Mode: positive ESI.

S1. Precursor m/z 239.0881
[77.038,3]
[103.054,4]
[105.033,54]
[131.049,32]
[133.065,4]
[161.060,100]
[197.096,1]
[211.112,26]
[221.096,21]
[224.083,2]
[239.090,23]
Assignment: Formula: undetermined. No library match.

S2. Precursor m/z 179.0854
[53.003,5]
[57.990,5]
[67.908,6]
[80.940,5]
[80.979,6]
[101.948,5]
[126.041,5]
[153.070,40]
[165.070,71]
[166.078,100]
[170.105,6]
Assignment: Formula: undetermined. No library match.

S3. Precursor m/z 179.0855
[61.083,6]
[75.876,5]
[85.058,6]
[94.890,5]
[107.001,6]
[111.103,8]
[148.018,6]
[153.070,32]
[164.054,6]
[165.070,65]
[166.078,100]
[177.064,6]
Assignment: Formula: undetermined. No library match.

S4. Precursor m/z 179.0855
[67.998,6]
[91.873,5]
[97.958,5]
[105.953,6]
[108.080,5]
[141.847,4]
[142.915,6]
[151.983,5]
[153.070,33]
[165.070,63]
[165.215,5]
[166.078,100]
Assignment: Formula: undetermined. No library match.

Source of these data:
MS platform: LTQ Orbitrap
Study design: Reference polyphenol standards (flavonoids) were analysed by direct infusion nanoESI with multi-stage MSn fragmentation to build spectral trees. The aim is compound differentiation and annotation, not a biological comparison.
This injection: run type: standard; extract: 75% methanol with 0.1% formic acid; material: polyphenol standard compound
Title: MSn study of polyphenol standards
Accession: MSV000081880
